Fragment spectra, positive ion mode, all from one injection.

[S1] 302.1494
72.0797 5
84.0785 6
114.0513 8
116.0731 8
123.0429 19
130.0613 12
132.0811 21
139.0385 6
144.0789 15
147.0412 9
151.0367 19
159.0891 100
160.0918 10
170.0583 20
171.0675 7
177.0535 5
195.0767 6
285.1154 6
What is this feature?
[M+H]+ of C16H19N3O3; probably trp-pro, NC(Cc1c[nH]c2ccccc12)C(=O)N1CCCC1C(=O)O or a near isomer. Class: Carboxylic acids and derivatives. RT = 2.8 min.
Annotated peaks: m/z 195.0767 C9H11N2O3+ | m/z 139.0385 C7H7O3+ | m/z 132.0811 C9H10N+ | m/z 130.0613 C4H8N3O2+ | m/z 72.0797 C4H10N+
Ranked candidates for C16H19N3O3 [M+H]+: 0.79 trp-pro, NC(Cc1c[nH]c2ccccc12)C(=O)N1CCCC1C(=O)O | 0.21 not listed

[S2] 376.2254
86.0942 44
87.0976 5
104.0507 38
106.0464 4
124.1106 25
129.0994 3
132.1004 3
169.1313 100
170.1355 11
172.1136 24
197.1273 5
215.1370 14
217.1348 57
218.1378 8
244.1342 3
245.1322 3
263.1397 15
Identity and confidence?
Composition C17H34N3O4S+; not identified further. RT = 3.3 min.
Annotated peaks: m/z 263.1397 C11H23N2O3S+ | m/z 217.1348 C10H21N2OS+ | m/z 215.1370 C10H19N2O3+ | m/z 197.1273 C10H17N2O2+ | m/z 172.1136 C12H14N+ | m/z 124.1106 C8H14N+ | m/z 104.0507 C7H6N+

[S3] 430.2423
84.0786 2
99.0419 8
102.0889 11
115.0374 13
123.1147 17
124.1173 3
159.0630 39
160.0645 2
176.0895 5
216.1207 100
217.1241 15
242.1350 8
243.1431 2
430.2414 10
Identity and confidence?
Ion formula probably C21H36NO8+. A better scan would help confirm this. Some main peaks are unassigned, so the spectrum may be mixed. RT = 3.4 min

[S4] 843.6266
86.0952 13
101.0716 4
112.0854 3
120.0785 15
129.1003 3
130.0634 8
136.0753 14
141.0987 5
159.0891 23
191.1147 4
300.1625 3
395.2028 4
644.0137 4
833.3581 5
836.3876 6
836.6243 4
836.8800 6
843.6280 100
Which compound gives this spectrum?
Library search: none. Formula: undetermined. Low-mass fragments fit 101.0716 C4H9N2O+, 86.0952 C5H12N+. Commonly read as 86.0952 (leucine or isoleucine immonium), though other structures fit. RT = 3.6 min

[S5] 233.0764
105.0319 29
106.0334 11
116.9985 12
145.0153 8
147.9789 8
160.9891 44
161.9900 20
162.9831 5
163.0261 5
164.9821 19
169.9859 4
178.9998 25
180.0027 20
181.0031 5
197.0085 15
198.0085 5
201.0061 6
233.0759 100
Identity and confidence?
Composition C11H14NaO4+; not identified further. Some main peaks are unassigned, so the spectrum may be mixed. RT = 3.7 min

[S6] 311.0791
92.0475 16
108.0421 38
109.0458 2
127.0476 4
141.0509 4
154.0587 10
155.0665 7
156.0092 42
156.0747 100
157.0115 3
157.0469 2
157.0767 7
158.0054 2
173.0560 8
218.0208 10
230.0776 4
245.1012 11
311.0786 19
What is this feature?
Composition C12H15N4O4S+; not identified further. Class: Benzene and substituted derivatives. A better scan would help confirm this. RT = 3.9 min.
Annotated peaks: m/z 311.0786 precursor | m/z 245.1012 C12H13N4O2+ | m/z 173.0560 C6H9N2O4+

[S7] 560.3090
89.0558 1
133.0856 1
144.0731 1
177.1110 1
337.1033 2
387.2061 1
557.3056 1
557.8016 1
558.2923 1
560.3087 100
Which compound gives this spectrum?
Ion formula probably C27H46NO11+. Class: Steroids and steroid derivatives. A better scan would help confirm this. RT = 4.0 min.
Annotated peaks: m/z 560.3087 precursor | m/z 387.2061 C19H31O8+ | m/z 177.1110 C8H17O4+ | m/z 133.0856 C6H13O3+

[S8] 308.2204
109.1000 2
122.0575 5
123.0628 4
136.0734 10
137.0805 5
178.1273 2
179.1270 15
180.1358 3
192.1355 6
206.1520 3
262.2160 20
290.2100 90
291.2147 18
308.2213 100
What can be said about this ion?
Likely formula C18H29NO3 ([M+H]+, ion C18H30NO3+). A better scan would help confirm this. RT = 4.2 min.
Annotated peaks: m/z 308.2213 precursor | m/z 290.2100 C18H28NO2+ | m/z 262.2160 C17H28NO+

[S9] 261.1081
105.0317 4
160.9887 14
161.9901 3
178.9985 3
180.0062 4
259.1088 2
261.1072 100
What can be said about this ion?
Probably not a sample metabolite as such: calcium adduct ion, CaC10H23NO2S+. RT = 4.6 min

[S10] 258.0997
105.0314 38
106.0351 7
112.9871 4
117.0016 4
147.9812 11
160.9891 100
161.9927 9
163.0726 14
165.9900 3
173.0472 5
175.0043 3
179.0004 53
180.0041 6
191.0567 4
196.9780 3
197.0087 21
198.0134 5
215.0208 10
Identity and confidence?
Reads as metal adduct ion. RT = 4.7 min

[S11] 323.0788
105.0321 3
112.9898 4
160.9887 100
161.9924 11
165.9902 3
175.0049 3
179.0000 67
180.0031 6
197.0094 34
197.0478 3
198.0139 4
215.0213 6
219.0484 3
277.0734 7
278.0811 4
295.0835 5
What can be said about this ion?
Reads as metal adduct ion. RT = 4.7 min

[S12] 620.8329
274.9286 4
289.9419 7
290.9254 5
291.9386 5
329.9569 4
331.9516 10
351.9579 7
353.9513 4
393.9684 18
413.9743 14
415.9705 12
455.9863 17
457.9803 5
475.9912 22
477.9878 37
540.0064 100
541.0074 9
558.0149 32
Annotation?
Reads as inorganic or metal-containing ion. RT = 4.9 min

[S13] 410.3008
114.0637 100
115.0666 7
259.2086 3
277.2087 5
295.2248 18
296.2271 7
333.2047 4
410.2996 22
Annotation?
Ion formula probably C22H40N3O4+. Another ion of the same compound would help confirm this. RT = 5.1 min

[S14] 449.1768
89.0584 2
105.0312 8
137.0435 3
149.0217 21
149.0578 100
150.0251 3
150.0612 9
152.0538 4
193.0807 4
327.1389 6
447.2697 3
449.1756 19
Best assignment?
Ion formula probably C21H30NaO9+. A better scan would help confirm this. RT = 5.1 min.
Annotated peaks: m/z 449.1756 precursor | m/z 327.1389 C14H24NaO7+ | m/z 149.0578 C7H10NaO2+ | m/z 105.0312 C5H6NaO+

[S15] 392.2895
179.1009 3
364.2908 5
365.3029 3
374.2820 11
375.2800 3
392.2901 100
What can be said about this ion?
Composition C22H38N3O3+; not identified further. A better scan would help confirm this. RT = 5.2 min

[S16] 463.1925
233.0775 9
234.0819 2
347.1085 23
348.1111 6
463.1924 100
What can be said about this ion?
Likely formula C22H32O9 ([M+Na]+, ion C22H32NaO9+). RT = 5.4 min.
Annotated peaks: m/z 463.1924 precursor | m/z 347.1085 C16H20NaO7+ | m/z 233.0775 C11H14NaO4+

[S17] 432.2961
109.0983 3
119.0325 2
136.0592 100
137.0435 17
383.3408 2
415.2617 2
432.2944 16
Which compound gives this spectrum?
Likely formula C23H37N5O3 ([M+H]+, ion C23H38N5O3+). Class: Imidazopyrimidines. A better scan would help confirm this. RT = 5.5 min.
Ranked candidates for C23H37N5O3 [M+H]+: 0.10 O=C(O)CCCCCCCCCCCCCCCCC(=O)Nc1ncnc2nc[nH]c12 (in silico) | 0.04 9-(6-aminopurin-9-yl)-8-oxooctadecanoic acid, CCCCCCCCCC(C(=O)CCCCCCC(=O)O)n1cnc2c(N)ncnc21 | 0.03 10-(6-aminopurin-9-yl)-8-oxooctadecanoic acid, CCCCCCCCC(CC(=O)CCCCCCC(=O)O)n1cnc2c(N)ncnc21 | 0.83 not listed

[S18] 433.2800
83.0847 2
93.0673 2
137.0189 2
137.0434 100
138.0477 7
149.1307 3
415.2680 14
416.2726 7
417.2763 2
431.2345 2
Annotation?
Ion formula probably C23H37N4O4+. RT = 5.6 min.
Annotated peaks: m/z 415.2680 C23H35N4O3+

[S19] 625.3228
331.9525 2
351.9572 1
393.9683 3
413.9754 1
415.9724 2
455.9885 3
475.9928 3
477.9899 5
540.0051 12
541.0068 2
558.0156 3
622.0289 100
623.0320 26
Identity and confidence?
Composition C30H50NaO12+; not identified further. Another ion of the same compound would help confirm this. Some main peaks are unassigned, so the spectrum may be mixed. RT = 5.9 min

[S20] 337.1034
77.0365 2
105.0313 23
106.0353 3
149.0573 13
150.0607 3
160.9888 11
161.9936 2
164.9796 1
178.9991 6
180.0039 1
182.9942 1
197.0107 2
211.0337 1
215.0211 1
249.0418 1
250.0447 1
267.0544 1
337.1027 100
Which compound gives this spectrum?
Likely Diethylene glycol dibenzoate, O=C(OCCOCCOC(=O)c1ccccc1)c1ccccc1 (C18H18O5, [M+Na]+). Class: Benzene and substituted derivatives. RT = 6.0 min.
Annotated peaks: m/z 337.1027 precursor | m/z 149.0573 C7H10NaO2+ | m/z 105.0313 C5H6NaO+
Ranked candidates for C18H18O5 [M+Na]+: 0.86 Diethylene glycol dibenzoate, O=C(OCCOCCOC(=O)c1ccccc1)c1ccccc1 | 0.14 not listed

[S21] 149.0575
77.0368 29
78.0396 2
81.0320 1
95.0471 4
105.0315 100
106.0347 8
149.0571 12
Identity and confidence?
Ion formula probably C7H10NaO2+. Possibly formed in the source. RT = 6.0 min.
Annotated peaks: m/z 149.0571 precursor | m/z 105.0315 C5H6NaO+

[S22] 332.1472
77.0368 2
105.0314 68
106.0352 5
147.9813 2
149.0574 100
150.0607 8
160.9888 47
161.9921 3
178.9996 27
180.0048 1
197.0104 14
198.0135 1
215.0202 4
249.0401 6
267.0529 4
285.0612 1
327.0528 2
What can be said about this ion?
Composition C18H22NO5+; not identified further. A better scan would help confirm this. Some main peaks are unassigned, so the spectrum may be mixed. RT = 6.1 min

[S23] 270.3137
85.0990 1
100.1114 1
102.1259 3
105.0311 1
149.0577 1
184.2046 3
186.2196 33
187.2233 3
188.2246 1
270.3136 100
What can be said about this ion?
Ion formula probably C18H40N+. A better scan would help confirm this. RT = 6.2 min

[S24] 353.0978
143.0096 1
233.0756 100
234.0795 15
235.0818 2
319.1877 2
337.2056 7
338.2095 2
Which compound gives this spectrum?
Ion formula probably C18H18NaO6+. A better scan would help confirm this. Some main peaks are unassigned, so the spectrum may be mixed. RT = 6.2 min

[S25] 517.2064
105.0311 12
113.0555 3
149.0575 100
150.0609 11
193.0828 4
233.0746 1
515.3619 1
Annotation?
Ion formula probably C27H33O10+. A better scan would help confirm this. Some main peaks are unassigned, so the spectrum may be mixed. RT = 6.5 min

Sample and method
Species: Homo sapiens
Mass spectrometer: maXis
Study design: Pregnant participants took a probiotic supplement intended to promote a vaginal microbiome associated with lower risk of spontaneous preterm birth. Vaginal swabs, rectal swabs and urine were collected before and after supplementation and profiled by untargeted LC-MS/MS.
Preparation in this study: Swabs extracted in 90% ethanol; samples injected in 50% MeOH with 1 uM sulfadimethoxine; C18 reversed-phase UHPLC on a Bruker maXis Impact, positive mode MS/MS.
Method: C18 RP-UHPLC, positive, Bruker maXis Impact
Treatment: after probiotic supplement
Material: vaginal swab
Clinical group: pregnant
Data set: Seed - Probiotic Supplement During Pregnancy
